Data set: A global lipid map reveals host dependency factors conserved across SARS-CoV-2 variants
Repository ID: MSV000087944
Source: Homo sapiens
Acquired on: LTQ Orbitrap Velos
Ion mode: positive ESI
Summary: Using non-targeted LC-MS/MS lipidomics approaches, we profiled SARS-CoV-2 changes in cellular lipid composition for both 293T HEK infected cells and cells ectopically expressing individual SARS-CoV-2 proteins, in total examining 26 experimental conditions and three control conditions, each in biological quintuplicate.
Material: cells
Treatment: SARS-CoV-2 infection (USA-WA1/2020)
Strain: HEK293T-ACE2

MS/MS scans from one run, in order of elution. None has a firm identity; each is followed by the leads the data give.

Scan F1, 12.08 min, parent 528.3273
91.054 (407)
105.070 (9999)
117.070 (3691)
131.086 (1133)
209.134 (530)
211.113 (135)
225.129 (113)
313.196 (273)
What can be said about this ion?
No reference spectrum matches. Ranked ion formulas (unconfirmed): C38H42NO+ 0.75. Top candidate: [M+H]+ of C38H41NO. If C38H42NO+: main product ions: 209.134 C16H17+, 131.086 C10H11+, 117.070 C9H9+, 105.070 C8H9+, 91.054 C7H7+.

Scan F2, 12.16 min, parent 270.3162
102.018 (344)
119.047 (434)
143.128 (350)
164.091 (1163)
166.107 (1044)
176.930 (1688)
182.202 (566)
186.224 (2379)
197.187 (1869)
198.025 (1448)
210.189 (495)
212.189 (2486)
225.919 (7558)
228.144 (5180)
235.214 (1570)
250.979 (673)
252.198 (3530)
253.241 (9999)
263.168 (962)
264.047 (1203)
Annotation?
Ion formula probably C18H40N+. Much of the strong signal is not assigned to this ion.

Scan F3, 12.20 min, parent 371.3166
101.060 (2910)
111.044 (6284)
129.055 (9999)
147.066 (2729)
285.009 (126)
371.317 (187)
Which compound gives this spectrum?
[M+H]+ of C22H42O4, probably Di(2-ethylhexyl) adipate, CCCCC(CC)COC(=O)CCCCC(=O)OCC(CC)CCCC.
Peaks: 101.060 C5H9O2+ | 111.044 C6H7O2+ | 129.055 C6H9O3+ | 147.066 C6H11O4+ | 371.317 C22H43O4+ precursor
Possible structures for C22H42O4 [M+H]+ (probability): Di(2-ethylhexyl) adipate, CCCCC(CC)COC(=O)CCCCC(=O)OCC(CC)CCCC 76% | Dioctyl adipate, CCCCCCCCOC(=O)CCCCC(=O)OCCCCCCCC 7% | none of these 17%

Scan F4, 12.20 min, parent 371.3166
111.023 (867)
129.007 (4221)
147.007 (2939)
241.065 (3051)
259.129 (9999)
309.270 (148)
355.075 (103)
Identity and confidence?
Ion formula C22H43O4+; adduct and structure open. A better scan would help confirm this. Much of the strong signal is not assigned to this ion.

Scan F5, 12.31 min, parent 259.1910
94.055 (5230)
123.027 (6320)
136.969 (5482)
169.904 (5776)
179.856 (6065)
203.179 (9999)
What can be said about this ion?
Ion formula C14H27O4+; adduct and structure open. A better scan would help confirm this.

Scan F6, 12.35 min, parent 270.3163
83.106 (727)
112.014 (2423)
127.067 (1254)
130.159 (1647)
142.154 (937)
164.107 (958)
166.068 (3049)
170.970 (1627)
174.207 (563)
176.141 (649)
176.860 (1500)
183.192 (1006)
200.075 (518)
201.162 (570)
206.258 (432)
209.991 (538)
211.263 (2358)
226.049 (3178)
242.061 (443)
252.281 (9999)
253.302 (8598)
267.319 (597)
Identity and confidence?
Ion formula C18H40N+; adduct and structure open. Much of the strong signal is not assigned to this ion.

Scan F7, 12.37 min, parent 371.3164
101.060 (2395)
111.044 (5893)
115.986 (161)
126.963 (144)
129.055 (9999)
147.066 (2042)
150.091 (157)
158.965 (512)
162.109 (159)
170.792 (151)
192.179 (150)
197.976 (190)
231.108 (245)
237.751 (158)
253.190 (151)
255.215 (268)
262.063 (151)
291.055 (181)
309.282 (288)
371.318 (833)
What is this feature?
[M+H]+ of C22H42O4, probably Di(2-ethylhexyl) adipate, CCCCC(CC)COC(=O)CCCCC(=O)OCC(CC)CCCC. Likely class: Fatty Acyls.
Peaks: 101.060 C5H9O2+ | 111.044 C6H7O2+ | 129.055 C6H9O3+ | 147.066 C6H11O4+ | 371.318 C22H43O4+ precursor
Possible structures for C22H42O4 [M+H]+ (probability): Di(2-ethylhexyl) adipate, CCCCC(CC)COC(=O)CCCCC(=O)OCC(CC)CCCC 75% | Dioctyl adipate, CCCCCCCCOC(=O)CCCCC(=O)OCCCCCCCC 7% | none of these 18%

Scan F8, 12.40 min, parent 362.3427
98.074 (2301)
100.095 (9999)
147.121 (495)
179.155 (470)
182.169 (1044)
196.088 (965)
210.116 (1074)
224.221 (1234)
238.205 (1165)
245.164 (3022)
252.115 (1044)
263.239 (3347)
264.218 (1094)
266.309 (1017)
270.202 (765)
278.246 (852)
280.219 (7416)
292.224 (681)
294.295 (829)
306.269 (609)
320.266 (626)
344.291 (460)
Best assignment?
Ion formula probably C24H44NO+. Much of the strong signal is not assigned to this ion.
